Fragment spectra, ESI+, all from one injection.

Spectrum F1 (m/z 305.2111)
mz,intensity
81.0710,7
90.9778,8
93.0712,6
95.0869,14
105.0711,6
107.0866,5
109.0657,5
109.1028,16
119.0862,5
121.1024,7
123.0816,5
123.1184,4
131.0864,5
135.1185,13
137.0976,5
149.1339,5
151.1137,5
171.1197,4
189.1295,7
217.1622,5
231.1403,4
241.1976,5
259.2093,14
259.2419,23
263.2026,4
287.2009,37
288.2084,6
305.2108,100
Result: Likely formula C19H28O3 ([M+H]+, ion C19H29O3+). Eluted at 304 s.
Assigned peaks: 81.0710: C6H9+; 93.0712: C7H9+; 95.0869: C7H11+; 105.0711: C8H9+; 107.0866: C8H11+; 109.0657: C7H9O+; 119.0862: C9H11+; 121.1024: C9H13+; 123.0816: C8H11O+; 131.0864: C10H11+; 137.0976: C9H13O+; 149.1339: C11H17+; 263.2026: C17H27O2+ (loss of C2H2O); 287.2009: C19H27O2+ (loss of H2O); 288.2084: C19H28O2+•; 305.2108: C19H29O3+ precursor

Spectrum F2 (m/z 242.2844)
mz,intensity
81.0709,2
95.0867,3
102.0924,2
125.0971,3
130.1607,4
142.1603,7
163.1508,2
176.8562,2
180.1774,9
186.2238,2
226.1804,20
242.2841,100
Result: The ion is C16H36N+. Eluted at 288 s.

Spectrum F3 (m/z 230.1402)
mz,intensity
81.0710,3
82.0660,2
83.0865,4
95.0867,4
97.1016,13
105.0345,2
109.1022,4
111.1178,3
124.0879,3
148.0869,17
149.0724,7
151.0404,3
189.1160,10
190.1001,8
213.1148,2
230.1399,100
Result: Best ion formula, uncertain: C12H16N5+. Class: Diazines. A better scan would help confirm this. Eluted at 303 s.
Assigned peaks: 81.0710: C6H9+; 82.0660: C5H8N+; 83.0865: C6H11+; 95.0867: C7H11+; 97.1016: C7H13+; 109.1022: C8H13+; 124.0879: C6H10N3+; 148.0869: C8H10N3+ (loss of C4H6N2); 213.1148: C12H13N4+ (loss of NH3); 230.1399: C12H16N5+ precursor

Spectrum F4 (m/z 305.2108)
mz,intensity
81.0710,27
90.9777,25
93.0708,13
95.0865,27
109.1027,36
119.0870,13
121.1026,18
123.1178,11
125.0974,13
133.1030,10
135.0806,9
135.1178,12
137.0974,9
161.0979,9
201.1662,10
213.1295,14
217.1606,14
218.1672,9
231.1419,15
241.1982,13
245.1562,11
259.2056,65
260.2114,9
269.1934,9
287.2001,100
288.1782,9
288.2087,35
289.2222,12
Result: Losses from the precursor: CH2O2 to 259.2056. Low-mass fragments fit 137.0974 C9H13O+, 135.1178 C10H15+, 123.1178 C9H15+, 95.0865 C7H11+, 93.0708 C7H9+. Eluted at 298 s.

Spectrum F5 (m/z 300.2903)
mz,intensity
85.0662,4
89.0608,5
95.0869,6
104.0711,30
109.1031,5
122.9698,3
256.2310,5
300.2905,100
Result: The ion is C18H38NO2+. A better scan would help confirm this. Eluted at 291 s.
Chance of each structure for C18H37NO2 [M+H]+: 2-[dimethyl(tetradecyl)azaniumyl]acetate, CCCCCCCCCCCCCC[N+](C)(C)CC(=O)[O-] 27%; none of these 73%
Assigned peaks: 85.0662: C5H9O+; 95.0869: C7H11+; 104.0711: C4H10NO2+; 300.2905: C18H38NO2+ precursor

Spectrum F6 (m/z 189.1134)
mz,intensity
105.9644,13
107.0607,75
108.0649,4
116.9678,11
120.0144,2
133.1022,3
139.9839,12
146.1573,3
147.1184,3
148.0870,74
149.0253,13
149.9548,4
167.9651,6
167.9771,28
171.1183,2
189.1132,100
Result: The ion is C10H13N4+. A better scan would help confirm this. Eluted at 299 s.
Assigned peaks: 107.0607: C6H7N2+ (loss of C4H6N2); 148.0870: C8H10N3+ (loss of C2H3N); 189.1132: C10H13N4+ precursor

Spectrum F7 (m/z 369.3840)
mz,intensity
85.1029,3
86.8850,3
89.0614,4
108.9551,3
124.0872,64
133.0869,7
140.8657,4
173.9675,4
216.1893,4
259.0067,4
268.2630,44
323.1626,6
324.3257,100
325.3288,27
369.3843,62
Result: Low-mass fragments fit 133.0869 C6H13O3+, 124.0872 C6H10N3+. Eluted at 300 s.

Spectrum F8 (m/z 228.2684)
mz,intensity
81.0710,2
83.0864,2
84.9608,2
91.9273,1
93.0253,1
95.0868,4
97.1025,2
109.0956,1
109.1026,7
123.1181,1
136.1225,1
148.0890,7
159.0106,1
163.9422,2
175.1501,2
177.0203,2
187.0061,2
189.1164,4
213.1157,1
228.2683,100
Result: Best ion formula, uncertain: C15H34N+. A better scan would help confirm this. Eluted at 289 s.

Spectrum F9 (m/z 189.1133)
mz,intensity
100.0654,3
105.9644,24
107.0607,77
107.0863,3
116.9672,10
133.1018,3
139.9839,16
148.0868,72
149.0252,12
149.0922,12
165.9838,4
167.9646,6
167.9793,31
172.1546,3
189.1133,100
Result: Best ion formula, uncertain: C10H13N4+. This spectrum alone may not be enough to confirm it. Eluted at 293 s.
Assigned peaks: 107.0607: C6H7N2+ (loss of C4H6N2); 148.0868: C8H10N3+ (loss of C2H3N); 189.1133: C10H13N4+ precursor

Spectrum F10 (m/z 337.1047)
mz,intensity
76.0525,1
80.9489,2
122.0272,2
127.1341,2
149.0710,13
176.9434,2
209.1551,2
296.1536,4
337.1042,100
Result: Best ion formula, uncertain: C18H18NaO5+. Another ion of the same compound would help confirm this. Eluted at 292 s.

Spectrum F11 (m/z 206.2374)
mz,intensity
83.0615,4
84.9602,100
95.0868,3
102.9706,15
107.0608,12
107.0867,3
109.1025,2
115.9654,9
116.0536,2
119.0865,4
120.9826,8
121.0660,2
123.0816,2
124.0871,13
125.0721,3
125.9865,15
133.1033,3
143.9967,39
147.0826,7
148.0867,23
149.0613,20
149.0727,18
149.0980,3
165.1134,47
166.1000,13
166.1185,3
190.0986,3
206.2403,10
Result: No annotation. Eluted at 297 s.

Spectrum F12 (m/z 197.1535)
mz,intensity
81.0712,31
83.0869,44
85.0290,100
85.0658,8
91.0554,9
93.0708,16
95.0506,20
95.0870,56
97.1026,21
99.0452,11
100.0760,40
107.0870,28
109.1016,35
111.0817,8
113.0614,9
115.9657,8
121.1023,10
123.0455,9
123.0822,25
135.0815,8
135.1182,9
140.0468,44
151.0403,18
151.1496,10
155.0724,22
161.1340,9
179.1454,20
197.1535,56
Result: The ion is C12H21O2+. A better scan would help confirm this. Eluted at 299 s.
Assigned peaks: 81.0712: C6H9+; 83.0869: C6H11+; 85.0290: C4H5O2+; 85.0658: C5H9O+; 91.0554: C7H7+; 93.0708: C7H9+; 95.0506: C6H7O+; 97.1026: C7H13+; 99.0452: C5H7O2+ (loss of C7H14); 109.1016: C8H13+ (loss of C4H8O2); 111.0817: C7H11O+ (loss of C5H10O); 121.1023: C9H13+ (loss of C3H8O2); 135.0815: C9H11O+ (loss of C3H10O); 135.1182: C10H15+ (loss of C2H6O2); 151.1496: C11H19+ (loss of CH2O2); 161.1340: C12H17+ (loss of 2 H2O); 197.1535: C12H21O2+ precursor

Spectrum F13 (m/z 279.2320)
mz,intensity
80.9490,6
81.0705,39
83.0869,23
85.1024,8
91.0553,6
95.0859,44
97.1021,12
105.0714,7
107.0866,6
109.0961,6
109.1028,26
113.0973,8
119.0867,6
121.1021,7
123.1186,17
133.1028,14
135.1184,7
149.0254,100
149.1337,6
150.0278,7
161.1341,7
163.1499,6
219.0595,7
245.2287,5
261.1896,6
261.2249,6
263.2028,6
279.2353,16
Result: The ion is C18H31O2+. A better scan would help confirm this. Eluted at 304 s.

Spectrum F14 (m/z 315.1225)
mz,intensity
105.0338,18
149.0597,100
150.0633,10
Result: [M+H]+ of C18H18O5; probably Diethylene glycol dibenzoate, O=C(OCCOCCOC(=O)c1ccccc1)c1ccccc1 or a near isomer. Eluted at 297 s.
Chance of each structure for C18H18O5 [M+H]+: Diethylene glycol dibenzoate, O=C(OCCOCCOC(=O)c1ccccc1)c1ccccc1 42%; none of these 58%
Assigned peaks: 105.0338: C7H5O+; 149.0597: C9H9O2+

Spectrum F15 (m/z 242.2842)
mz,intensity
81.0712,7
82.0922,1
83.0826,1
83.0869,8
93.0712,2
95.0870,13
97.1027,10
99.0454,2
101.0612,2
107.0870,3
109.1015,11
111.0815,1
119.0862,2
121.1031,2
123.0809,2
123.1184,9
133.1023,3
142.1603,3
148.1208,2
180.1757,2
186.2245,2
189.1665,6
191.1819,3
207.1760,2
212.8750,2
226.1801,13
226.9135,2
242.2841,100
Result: Best ion formula, uncertain: C16H36N+. Eluted at 294 s.

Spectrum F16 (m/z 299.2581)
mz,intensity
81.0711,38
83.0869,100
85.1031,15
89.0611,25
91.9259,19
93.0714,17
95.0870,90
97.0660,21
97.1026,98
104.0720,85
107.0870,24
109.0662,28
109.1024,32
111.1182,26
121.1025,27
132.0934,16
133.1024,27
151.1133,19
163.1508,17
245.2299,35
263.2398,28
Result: Best ion formula, uncertain: C18H35O3+. Another ion of the same compound would help confirm this. Eluted at 289 s.

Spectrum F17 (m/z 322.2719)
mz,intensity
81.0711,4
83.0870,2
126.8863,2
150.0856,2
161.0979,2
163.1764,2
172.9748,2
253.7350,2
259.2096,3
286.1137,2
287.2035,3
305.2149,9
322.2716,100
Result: The ion is C18H37NNaO2+. Another ion of the same compound would help confirm this. Eluted at 302 s.

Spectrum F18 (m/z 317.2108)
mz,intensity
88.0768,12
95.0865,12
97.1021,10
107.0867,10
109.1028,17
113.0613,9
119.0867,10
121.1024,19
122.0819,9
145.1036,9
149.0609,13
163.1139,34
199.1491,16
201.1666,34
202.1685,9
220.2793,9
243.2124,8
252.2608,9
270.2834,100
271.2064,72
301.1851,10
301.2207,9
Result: Losses from the precursor: CH2O2 to 271.2064. Low-mass fragments fit 121.1024 C9H13+, 119.0867 C9H11+, 97.1021 C7H13+, 95.0865 C7H11+. Eluted at 300 s.

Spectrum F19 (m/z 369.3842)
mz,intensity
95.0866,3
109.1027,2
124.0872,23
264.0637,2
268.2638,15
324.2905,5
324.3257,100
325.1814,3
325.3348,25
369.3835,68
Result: Best ion formula, uncertain: C23H49N2O+. This spectrum alone may not be enough to confirm it. Eluted at 305 s.

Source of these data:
Mass spectrometer: Q Exactive
Study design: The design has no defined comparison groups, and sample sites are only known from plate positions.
Method: Q Exactive, data-dependent MS/MS
Run type: blank
Project: Wide MS Course Human Habitat Group 1
MassIVE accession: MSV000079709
